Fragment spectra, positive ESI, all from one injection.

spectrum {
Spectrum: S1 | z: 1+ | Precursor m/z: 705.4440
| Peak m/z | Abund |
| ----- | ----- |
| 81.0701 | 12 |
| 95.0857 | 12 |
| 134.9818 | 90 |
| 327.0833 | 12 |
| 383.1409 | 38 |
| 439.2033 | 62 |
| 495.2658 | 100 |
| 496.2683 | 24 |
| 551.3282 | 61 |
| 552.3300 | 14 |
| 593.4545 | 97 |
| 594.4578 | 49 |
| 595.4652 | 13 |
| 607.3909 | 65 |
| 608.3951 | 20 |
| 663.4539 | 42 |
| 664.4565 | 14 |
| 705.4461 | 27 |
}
Tentative composition C38H67NaO8P+. This scan alone may not settle the call. Retention 5.8 min.

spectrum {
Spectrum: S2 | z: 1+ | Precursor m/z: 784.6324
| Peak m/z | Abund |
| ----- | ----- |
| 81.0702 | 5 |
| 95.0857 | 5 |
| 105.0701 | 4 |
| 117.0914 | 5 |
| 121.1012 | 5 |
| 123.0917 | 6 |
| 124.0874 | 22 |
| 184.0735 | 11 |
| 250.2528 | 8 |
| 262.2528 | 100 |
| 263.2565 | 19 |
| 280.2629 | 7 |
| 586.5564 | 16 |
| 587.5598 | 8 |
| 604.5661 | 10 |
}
By mass alone: 123.0917 C7H11N2+, 117.0914 C6H13O2+, 95.0857 C7H11+, 81.0702 C6H9+. No confident formula. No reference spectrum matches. Retention 5.9 min.

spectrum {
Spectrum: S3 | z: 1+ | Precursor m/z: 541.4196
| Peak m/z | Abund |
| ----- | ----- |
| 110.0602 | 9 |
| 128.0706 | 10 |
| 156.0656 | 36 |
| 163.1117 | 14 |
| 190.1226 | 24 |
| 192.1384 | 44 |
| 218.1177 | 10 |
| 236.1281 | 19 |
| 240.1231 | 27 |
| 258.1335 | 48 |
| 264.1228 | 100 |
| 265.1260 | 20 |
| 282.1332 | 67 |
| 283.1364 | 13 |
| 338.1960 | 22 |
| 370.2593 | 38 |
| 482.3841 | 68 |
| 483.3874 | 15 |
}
Tentative formulas, best first: C30H57N2O6+ (score 0.08, explains 87%). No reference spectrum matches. Retention 5.9 min.

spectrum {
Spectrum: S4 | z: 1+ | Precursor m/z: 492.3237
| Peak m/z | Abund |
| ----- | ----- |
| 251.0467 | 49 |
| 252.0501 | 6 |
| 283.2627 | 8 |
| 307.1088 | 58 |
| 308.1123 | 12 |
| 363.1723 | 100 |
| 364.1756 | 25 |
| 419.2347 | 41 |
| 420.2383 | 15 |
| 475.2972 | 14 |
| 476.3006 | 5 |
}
Tentatively bis(2,4-ditert-butylphenyl) hydrogen phosphate, CC(C)(C)c1ccc(OP(=O)(O)Oc2ccc(C(C)(C)C)cc2C(C)(C)C)c(C(C)(C)C)c1 (C28H43O4P, [M+NH4]+). Retention 5.8 min.
Peak assignments: 251.0467 C12H12O4P+; 307.1088 C16H20O4P+; 363.1723 C20H28O4P+; 419.2347 C24H36O4P+ (C4H11N lost); 475.2972 C28H44O4P+ (NH3 lost)
Structure candidates for C28H43O4P [M+NH4]+, most likely first: bis(2,4-ditert-butylphenyl) hydrogen phosphate, CC(C)(C)c1ccc(OP(=O)(O)Oc2ccc(C(C)(C)C)cc2C(C)(C)C)c(C(C)(C)C)c1, p=0.64; bis(2,6-ditert-butylphenyl) hydrogen phosphate, CC(C)(C)c1cccc(C(C)(C)C)c1OP(=O)(O)Oc1c(C(C)(C)C)cccc1C(C)(C)C, p=0.04; bis(3,5-ditert-butylphenyl) hydrogen phosphate, CC(C)(C)c1cc(OP(=O)(O)Oc2cc(C(C)(C)C)cc(C(C)(C)C)c2)cc(C(C)(C)C)c1, p=0.03; other, p=0.29

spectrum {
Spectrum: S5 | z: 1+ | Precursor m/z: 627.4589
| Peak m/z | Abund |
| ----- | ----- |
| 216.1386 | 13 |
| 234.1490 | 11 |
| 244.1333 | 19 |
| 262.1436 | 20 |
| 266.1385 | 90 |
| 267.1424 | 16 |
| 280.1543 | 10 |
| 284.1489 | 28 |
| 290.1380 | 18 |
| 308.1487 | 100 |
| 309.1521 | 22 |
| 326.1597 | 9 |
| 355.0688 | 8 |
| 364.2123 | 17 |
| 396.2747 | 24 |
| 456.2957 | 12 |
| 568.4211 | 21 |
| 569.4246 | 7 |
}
Tentative composition C34H63N2O8+. Retention 5.8 min.
Peak assignments: 216.1386 C14H18NO+; 234.1490 C14H20NO2+; 244.1333 C15H18NO2+; 262.1436 C15H20NO3+; 266.1385 C14H20NO4+; 280.1543 C15H22NO4+; 284.1489 C14H22NO5+; 290.1380 C16H20NO4+; 308.1487 C16H22NO5+; 326.1597 C16H24NO6+; 396.2747 C22H38NO5+; 456.2957 C24H42NO7+; 568.4211 C32H58NO7+ (C2H5NO lost)

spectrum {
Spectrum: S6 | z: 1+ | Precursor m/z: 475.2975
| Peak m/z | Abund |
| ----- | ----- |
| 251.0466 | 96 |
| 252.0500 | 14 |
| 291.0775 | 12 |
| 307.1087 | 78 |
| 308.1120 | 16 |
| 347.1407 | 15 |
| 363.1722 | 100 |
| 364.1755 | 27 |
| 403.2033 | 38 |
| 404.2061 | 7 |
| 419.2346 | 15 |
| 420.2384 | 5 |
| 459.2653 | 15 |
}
C28H44O4P+; most likely C28H43O4P as [M+H]+. No structure assigned. Class: Organic phosphoric acids and derivatives. Retention 5.8 min.
Peak assignments: 251.0466 C12H12O4P+; 291.0775 C15H16O4P+; 307.1087 C16H20O4P+; 347.1407 C19H24O4P+; 363.1722 C20H28O4P+; 403.2033 C23H32O4P+ (C5H12 lost); 419.2346 C24H36O4P+ (C4H8 lost); 459.2653 C27H40O4P+ (CH4 lost)
Structure candidates for C28H43O4P [M+H]+, most likely first: bis(2,4-ditert-butylphenyl) hydrogen phosphate, CC(C)(C)c1ccc(OP(=O)(O)Oc2ccc(C(C)(C)C)cc2C(C)(C)C)c(C(C)(C)C)c1, p=0.30; bis(2,6-ditert-butylphenyl) hydrogen phosphate, CC(C)(C)c1cccc(C(C)(C)C)c1OP(=O)(O)Oc1c(C(C)(C)C)cccc1C(C)(C)C, p=0.07; CC(C)(C)CC(C)(C)c1ccc(OP(=O)(O)Oc2ccc(C(C)(C)CC(C)(C)C)cc2)cc1, p=0.04; bis(3,5-ditert-butylphenyl) hydrogen phosphate, CC(C)(C)c1cc(OP(=O)(O)Oc2cc(C(C)(C)C)cc(C(C)(C)C)c2)cc(C(C)(C)C)c1, p=0.03; other, p=0.56

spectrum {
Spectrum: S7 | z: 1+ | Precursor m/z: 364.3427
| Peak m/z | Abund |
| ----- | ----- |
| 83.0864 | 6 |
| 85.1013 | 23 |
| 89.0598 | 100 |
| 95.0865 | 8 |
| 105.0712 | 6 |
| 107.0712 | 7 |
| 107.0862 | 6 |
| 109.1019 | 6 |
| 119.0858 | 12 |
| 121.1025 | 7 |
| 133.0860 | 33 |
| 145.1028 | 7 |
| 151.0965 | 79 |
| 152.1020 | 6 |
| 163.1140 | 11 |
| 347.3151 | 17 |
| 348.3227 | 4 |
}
Tentatively 2-[2-(2-tetradecoxyethoxy)ethoxy]ethanol, CCCCCCCCCCCCCCOCCOCCOCCO or a related isomer (C20H42O4, [M+NH4]+). Retention 5.8 min.
Peak assignments: 83.0864 C6H11+; 85.1013 C6H13+; 95.0865 C7H11+; 107.0712 C4H11O3+; 107.0862 C8H11+; 109.1019 C8H13+; 119.0858 C9H11+; 151.0965 C6H15O4+; 347.3151 C20H43O4+ (NH3 lost)
Structure candidates for C20H42O4 [M+NH4]+, most likely first: 2-[2-(2-tetradecoxyethoxy)ethoxy]ethanol, CCCCCCCCCCCCCCOCCOCCOCCO, p=0.58; other, p=0.42

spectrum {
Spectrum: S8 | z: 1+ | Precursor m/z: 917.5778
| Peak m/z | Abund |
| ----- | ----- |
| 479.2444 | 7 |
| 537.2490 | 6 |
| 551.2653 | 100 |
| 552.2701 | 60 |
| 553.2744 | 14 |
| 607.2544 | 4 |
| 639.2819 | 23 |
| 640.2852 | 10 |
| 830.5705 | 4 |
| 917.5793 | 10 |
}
Tentative composition C56H77N4O7+. Retention 5.8 min.
Peak assignments: 537.2490 C32H33N4O4+; 551.2653 C33H35N4O4+; 552.2701 C30H38N3O7+; 607.2544 C35H35N4O6+; 639.2819 C36H39N4O7+; 917.5793 C56H77N4O7+ precursor
Structure candidates for C56H76N4O7 [M+H]+, most likely first: C=Cc1c(C)c2cc3nc(c4c5nc(cc6[nH]c(cc1[nH]2)c(C)c6CC)C(C)=C5C(=O)OC4(OC)C(=O)OC)C(CCC(=O)OCC=C(C)CCCC(C)CCCC(C)CCCC(C)C)C3C, p=0.17; C=Cc1c2[nH]c(c1C)C=C1N=C(C(=C(O)C(=O)OC)C3=NC(=CC4=NC(=C2)C(C)=C4CC)C(C)=C3C(=O)OC)C(CCC(=O)OCC=C(C)CCCC(C)CCCC(C)CCCC(C)C)C1C, p=0.06; other, p=0.77

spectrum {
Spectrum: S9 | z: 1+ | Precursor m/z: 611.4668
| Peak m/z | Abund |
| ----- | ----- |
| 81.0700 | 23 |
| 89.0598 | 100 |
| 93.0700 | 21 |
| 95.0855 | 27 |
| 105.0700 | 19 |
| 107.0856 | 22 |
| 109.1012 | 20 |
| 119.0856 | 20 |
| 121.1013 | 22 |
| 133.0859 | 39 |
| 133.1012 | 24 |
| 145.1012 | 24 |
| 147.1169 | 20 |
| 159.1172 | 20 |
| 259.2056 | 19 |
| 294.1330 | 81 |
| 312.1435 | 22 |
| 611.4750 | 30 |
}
Composition C39H63O5+; not identified further. This scan alone may not settle the call. Retention 5.8 min.
Peak assignments: 81.0700 C6H9+; 93.0700 C7H9+; 95.0855 C7H11+; 105.0700 C8H9+; 107.0856 C8H11+; 109.1012 C8H13+; 119.0856 C9H11+; 121.1013 C9H13+; 133.1012 C10H13+; 145.1012 C11H13+; 147.1169 C11H15+; 159.1172 C12H15+; 259.2056 C18H27O+

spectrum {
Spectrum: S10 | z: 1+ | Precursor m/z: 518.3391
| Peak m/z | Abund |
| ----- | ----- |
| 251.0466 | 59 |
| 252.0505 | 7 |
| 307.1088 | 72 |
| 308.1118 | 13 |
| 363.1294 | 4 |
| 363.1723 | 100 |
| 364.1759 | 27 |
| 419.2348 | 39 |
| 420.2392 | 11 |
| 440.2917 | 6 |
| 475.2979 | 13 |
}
Tentative composition C30H49NO4P+. Retention 5.8 min.
Peak assignments: 251.0466 C12H12O4P+; 307.1088 C16H20O4P+; 363.1723 C20H28O4P+; 419.2348 C24H36O4P+ (C6H13N lost); 440.2917 C24H43NO4P+ (C6H6 lost); 475.2979 C28H44O4P+ (C2H5N lost)

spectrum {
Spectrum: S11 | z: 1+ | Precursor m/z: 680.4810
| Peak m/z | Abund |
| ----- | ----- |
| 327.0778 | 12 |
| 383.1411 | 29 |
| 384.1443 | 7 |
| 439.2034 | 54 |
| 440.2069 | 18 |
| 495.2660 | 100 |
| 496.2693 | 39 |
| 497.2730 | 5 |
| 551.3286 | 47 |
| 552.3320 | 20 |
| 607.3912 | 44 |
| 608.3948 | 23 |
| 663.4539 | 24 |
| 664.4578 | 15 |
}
[M+NH4]+ of C42H63O4P, probably Tris(2,4-di-tert-butylphenyl)phosphate, CC(C)(C)c1ccc(OP(=O)(Oc2ccc(C(C)(C)C)cc2C(C)(C)C)Oc2ccc(C(C)(C)C)cc2C(C)(C)C)c(C(C)(C)C)c1. Retention 5.8 min.
Peak assignments: 327.0778 C18H16O4P+; 383.1411 C22H24O4P+; 439.2034 C26H32O4P+; 495.2660 C30H40O4P+; 551.3286 C34H48O4P+; 607.3912 C38H56O4P+ (C4H11N lost); 663.4539 C42H64O4P+ (NH3 lost); 664.4578 C42H65O4P+•
Structure candidates for C42H63O4P [M+NH4]+, most likely first: Tris(2,4-di-tert-butylphenyl)phosphate, CC(C)(C)c1ccc(OP(=O)(Oc2ccc(C(C)(C)C)cc2C(C)(C)C)Oc2ccc(C(C)(C)C)cc2C(C)(C)C)c(C(C)(C)C)c1, p=0.86; other, p=0.14

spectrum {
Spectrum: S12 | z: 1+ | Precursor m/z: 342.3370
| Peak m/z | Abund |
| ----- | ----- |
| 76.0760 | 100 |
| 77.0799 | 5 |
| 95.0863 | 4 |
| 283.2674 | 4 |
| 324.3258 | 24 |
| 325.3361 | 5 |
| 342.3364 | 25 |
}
Tentatively N-(2-hydroxypropyl)octadecanamide, CCCCCCCCCCCCCCCCCC(=O)NCC(C)O or a related isomer (C21H43NO2, [M+H]+). Retention 5.8 min.
Peak assignments: 76.0760 C3H10NO+; 95.0863 C7H11+; 324.3258 C21H42NO+ (H2O lost); 342.3364 C21H44NO2+ precursor
Structure candidates for C21H43NO2 [M+H]+, most likely first: N-(2-hydroxypropyl)octadecanamide, CCCCCCCCCCCCCCCCCC(=O)NCC(C)O, p=0.58; other, p=0.42

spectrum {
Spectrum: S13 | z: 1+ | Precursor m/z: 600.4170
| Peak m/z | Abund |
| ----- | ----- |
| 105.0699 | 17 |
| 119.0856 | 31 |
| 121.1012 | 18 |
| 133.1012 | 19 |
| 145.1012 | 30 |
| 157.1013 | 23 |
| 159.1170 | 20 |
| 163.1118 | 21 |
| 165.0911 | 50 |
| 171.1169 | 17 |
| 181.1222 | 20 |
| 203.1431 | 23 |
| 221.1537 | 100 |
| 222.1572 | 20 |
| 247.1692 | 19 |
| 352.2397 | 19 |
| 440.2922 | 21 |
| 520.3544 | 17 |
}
Tentative composition C40H55O4+. The selected precursor is its M+1 isotope peak. Retention 5.8 min.

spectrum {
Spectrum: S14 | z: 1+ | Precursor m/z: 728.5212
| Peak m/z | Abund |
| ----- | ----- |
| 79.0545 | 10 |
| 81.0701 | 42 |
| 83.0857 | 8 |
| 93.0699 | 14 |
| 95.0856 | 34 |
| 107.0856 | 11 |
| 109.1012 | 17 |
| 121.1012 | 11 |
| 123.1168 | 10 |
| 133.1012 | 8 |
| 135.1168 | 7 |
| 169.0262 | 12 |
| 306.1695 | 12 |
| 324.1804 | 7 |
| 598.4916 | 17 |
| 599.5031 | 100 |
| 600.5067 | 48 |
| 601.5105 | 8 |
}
Likely CCCCCC=CCC=CCCCCCCCC(=O)OCC(COP(=O)(O)OC)OC(=O)CCCCCCCC=CCC=CCCCCC or a close isomer (C40H71O8P, [M+NH4]+). Retention 5.9 min.
Peak assignments: 79.0545 C6H7+; 81.0701 C6H9+; 83.0857 C6H11+; 93.0699 C7H9+; 95.0856 C7H11+; 107.0856 C8H11+; 109.1012 C8H13+; 121.1012 C9H13+; 123.1168 C9H15+; 133.1012 C10H13+; 135.1168 C10H15+; 169.0262 C4H10O5P+; 306.1695 C17H24NO4+; 324.1804 C17H26NO5+; 599.5031 C39H67O4+
Structure candidates for C40H71O8P [M+NH4]+, most likely first: CCCCCC=CCC=CCCCCCCCC(=O)OCC(COP(=O)(O)OC)OC(=O)CCCCCCCC=CCC=CCCCCC, p=0.72; CCC=CCC=CCC=CCCCCCCCCCC(=O)OC(COC(=O)CCCCCCCC=CCCCCCC)COP(=O)(O)OC, p=0.03; other, p=0.25

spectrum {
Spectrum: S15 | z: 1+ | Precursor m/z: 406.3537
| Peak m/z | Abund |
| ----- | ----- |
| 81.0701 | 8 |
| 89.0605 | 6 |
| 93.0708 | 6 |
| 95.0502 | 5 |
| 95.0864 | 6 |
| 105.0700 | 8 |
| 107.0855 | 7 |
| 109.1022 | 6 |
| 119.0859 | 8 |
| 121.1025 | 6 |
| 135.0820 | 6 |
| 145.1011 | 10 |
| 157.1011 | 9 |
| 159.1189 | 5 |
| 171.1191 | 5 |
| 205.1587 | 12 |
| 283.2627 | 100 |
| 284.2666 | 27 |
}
Composition C22H48NO5+; not identified further. This scan alone may not settle the call. Some main peaks are unassigned, so the spectrum may be mixed. Retention 5.8 min.

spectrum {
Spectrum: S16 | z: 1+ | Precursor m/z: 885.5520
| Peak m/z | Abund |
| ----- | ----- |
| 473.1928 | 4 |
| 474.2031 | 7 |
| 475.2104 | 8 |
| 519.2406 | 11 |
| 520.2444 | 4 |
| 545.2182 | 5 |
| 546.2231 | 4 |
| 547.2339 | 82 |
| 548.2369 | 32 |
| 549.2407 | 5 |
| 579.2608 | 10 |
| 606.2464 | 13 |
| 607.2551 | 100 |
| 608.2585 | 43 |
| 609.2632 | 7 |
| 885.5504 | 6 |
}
C55H73N4O6+; most likely C55H72N4O6 as [M+H]+. No structure assigned. Retention 5.7 min.
Peak assignments: 473.1928 C36H25O+; 474.2031 C27H28N3O5+; 519.2406 C32H31N4O3+; 545.2182 C33H29N4O4+; 547.2339 C33H31N4O4+; 579.2608 C34H35N4O5+; 606.2464 C35H34N4O6+•; 607.2551 C35H35N4O6+; 885.5504 C55H73N4O6+ precursor
Structure candidates for C55H72N4O6 [M+H]+, most likely first: C=CC1=C(C)C2=NC1=CC1=NC(=C(CC)C1=CO)C=c1[nH]c3c(c1C)C(=O)C(C(=O)OC)C=3C1=NC(=C2)C(C)C1CCC(=O)OCC=C(C)CCCC(C)CCCC(C)CCCC(C)C, p=0.30; C=CC1=C(C)C2=NC1=CC1=NC(=CC3=NC4=C(C5=NC(=C2)C(C)C5CCC(=O)OCC=C(C)CCCC(C)CCCC(C)CCCC(C)C)C(O)(C(=O)OC)C(=O)C4=C3C)C(CC)=C1C, p=0.07; C=CC1=C2C=C3N=C(C=c4[nH]c5c(c4C)C(=O)C(C(=O)OC)C=5C4=NC(=CC(=N2)C1=CO)C(C)C4CCC(=O)OCC=C(C)CCCC(C)CCCC(C)CCCC(C)C)C(CC)=C3C, p=0.04; other, p=0.59

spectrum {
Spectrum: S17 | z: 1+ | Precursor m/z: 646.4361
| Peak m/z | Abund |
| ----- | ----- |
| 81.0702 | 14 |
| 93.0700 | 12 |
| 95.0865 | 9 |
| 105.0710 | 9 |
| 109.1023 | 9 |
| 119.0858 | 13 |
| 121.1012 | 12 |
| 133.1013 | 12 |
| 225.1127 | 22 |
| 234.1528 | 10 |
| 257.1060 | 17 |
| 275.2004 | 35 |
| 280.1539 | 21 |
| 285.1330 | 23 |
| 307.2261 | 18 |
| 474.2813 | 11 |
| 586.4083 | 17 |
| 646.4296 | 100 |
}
By mass alone: 133.1013 C10H13+, 121.1012 C9H13+, 119.0858 C9H11+, 109.1023 C8H13+, 105.0710 C8H9+, 95.0865 C7H11+, 93.0700 C7H9+, 81.0702 C6H9+. No confident formula. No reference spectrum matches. Retention 5.9 min.

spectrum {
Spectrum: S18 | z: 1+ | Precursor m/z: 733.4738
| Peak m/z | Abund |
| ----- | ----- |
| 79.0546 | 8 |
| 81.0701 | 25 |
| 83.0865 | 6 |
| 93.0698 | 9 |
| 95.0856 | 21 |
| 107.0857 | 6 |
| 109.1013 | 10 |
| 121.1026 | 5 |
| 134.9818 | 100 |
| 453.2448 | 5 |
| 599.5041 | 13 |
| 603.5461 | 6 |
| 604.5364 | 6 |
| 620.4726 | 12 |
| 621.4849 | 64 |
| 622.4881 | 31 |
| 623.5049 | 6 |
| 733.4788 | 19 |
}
Tentative composition C40H71NaO8P+. This scan alone may not settle the call. Retention 5.8 min.
Peak assignments: 79.0546 C6H7+; 81.0701 C6H9+; 83.0865 C6H11+; 93.0698 C7H9+; 95.0856 C7H11+; 107.0857 C8H11+; 109.1013 C8H13+; 134.9818 CH5NaO4P+; 623.5049 C39H68NaO4+; 733.4788 C40H71NaO8P+ precursor
Structure candidates for C40H71O8P [M+Na]+, most likely first: CCCCCC=CCC=CCCCCCCCC(=O)OCC(COP(=O)(O)OC)OC(=O)CCCCCCCC=CCC=CCCCCC, p=0.30; other, p=0.70

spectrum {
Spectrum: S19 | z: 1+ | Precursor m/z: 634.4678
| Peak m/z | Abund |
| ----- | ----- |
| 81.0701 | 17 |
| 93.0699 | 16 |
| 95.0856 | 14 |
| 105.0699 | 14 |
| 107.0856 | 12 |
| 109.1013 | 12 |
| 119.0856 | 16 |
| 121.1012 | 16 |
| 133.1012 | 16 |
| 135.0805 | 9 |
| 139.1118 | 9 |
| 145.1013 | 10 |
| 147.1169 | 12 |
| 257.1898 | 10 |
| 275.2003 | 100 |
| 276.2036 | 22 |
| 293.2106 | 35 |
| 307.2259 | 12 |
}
Tentative composition C37H64NO7+. Retention 5.7 min.
Peak assignments: 81.0701 C6H9+; 93.0699 C7H9+; 95.0856 C7H11+; 105.0699 C8H9+; 107.0856 C8H11+; 109.1013 C8H13+; 119.0856 C9H11+; 121.1012 C9H13+; 133.1012 C10H13+; 135.0805 C9H11O+; 139.1118 C9H15O+; 145.1013 C11H13+; 147.1169 C11H15+; 257.1898 C18H25O+; 275.2003 C18H27O2+; 293.2106 C18H29O3+; 307.2259 C19H31O3+

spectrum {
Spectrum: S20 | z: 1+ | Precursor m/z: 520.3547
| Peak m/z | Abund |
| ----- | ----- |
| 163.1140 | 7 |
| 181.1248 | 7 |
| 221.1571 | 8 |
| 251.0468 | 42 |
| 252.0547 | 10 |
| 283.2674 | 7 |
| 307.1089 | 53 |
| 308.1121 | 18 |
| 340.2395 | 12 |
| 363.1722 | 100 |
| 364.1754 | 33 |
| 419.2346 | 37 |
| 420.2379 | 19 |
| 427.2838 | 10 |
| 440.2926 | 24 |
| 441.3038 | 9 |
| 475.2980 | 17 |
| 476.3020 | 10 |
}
Tentative composition C30H51NO4P+. Retention 5.8 min.
Peak assignments: 251.0468 C12H12O4P+; 252.0547 C12H13O4P+•; 307.1089 C16H20O4P+; 363.1722 C20H28O4P+; 419.2346 C24H36O4P+; 440.2926 C24H43NO4P+ (C6H8 lost); 475.2980 C28H44O4P+ (C2H7N lost)

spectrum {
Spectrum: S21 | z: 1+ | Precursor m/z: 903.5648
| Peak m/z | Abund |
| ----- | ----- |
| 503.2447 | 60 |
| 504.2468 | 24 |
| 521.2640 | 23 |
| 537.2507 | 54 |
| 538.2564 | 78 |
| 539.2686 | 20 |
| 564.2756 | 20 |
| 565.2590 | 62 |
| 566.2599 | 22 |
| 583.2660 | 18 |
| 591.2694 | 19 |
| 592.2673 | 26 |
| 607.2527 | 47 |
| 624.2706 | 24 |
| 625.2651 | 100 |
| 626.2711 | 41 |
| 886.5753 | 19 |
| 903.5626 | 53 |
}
Tentative composition C55H75N4O7+. This scan alone may not settle the call. Retention 5.9 min.
Peak assignments: 521.2640 C30H37N2O6+; 537.2507 C32H33N4O4+; 564.2756 C36H38NO5+; 565.2590 C36H37O6+; 583.2660 C36H39O7+; 591.2694 C36H37N3O5+•; 592.2673 C37H38NO6+; 607.2527 C35H35N4O6+; 624.2706 C36H38N3O7+; 625.2651 C35H37N4O7+; 903.5626 C55H75N4O7+ precursor

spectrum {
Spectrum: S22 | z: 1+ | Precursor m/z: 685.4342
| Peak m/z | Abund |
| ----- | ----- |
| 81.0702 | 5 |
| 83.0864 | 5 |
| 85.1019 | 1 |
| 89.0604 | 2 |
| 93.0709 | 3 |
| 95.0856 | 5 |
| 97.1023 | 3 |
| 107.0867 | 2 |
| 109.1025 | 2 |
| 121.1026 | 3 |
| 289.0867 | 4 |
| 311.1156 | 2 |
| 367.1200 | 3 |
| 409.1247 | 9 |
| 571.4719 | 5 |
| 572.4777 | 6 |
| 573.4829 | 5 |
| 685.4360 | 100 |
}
Tentative composition C42H63NaO4P+. This ion alone may not settle the call. Retention 5.9 min.

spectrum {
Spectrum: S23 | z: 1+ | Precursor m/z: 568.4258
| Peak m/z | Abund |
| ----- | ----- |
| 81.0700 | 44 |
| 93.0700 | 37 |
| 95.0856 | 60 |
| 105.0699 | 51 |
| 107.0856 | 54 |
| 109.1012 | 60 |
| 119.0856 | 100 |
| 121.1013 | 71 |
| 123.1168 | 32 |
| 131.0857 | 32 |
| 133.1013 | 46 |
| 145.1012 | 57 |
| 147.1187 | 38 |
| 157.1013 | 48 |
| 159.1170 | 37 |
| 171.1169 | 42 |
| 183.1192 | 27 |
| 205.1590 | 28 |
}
By mass alone: 171.1169 C13H15+, 159.1170 C12H15+, 157.1013 C12H13+, 145.1012 C11H13+, 133.1013 C10H13+, 131.0857 C10H11+, 123.1168 C9H15+, 121.1013 C9H13+, 119.0856 C9H11+, 109.1012 C8H13+, 107.0856 C8H11+, 105.0699 C8H9+, 95.0856 C7H11+, 93.0700 C7H9+, 81.0700 C6H9+. No confident formula. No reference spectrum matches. Retention 5.8 min.

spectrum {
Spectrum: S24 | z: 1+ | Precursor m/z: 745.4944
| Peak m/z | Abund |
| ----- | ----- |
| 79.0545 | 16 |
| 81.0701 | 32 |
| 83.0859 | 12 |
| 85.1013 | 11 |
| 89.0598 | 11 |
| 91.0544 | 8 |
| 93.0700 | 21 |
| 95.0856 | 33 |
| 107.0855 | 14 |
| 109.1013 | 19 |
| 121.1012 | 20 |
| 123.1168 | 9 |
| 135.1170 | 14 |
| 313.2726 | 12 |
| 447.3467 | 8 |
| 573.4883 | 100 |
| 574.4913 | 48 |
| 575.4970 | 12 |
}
C38H75NaO10P+; most likely C38H75O10P as [M+Na]+. No structure assigned. This scan alone may not settle the call. Retention 5.8 min.
Peak assignments: 79.0545 C6H7+; 81.0701 C6H9+; 83.0859 C6H11+; 85.1013 C6H13+; 91.0544 C7H7+; 93.0700 C7H9+; 95.0856 C7H11+; 107.0855 C8H11+; 109.1013 C8H13+; 121.1012 C9H13+; 123.1168 C9H15+; 135.1170 C10H15+; 313.2726 C19H37O3+; 447.3467 C26H48NaO4+

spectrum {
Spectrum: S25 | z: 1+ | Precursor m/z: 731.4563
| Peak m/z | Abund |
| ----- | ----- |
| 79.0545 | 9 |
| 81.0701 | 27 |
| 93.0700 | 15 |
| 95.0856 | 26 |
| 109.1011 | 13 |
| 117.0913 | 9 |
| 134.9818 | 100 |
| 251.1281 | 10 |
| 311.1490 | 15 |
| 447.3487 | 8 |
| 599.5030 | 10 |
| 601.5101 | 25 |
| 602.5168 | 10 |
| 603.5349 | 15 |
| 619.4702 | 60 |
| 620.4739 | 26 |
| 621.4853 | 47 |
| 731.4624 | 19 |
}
By mass alone: 109.1011 C8H13+, 95.0856 C7H11+, 93.0700 C7H9+, 81.0701 C6H9+, 79.0545 C6H7+. No confident formula. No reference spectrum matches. Retention 5.9 min.

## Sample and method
Source: Zea mays
Mass spectrometer: Q-Exactive
Study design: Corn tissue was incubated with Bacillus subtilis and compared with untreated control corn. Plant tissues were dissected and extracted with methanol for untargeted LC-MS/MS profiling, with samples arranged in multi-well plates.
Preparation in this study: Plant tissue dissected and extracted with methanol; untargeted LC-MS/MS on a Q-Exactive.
Extract: methanol
Material: corn plant tissue
Treatment: untreated control
Project: Corn-Bacillus Interaction V
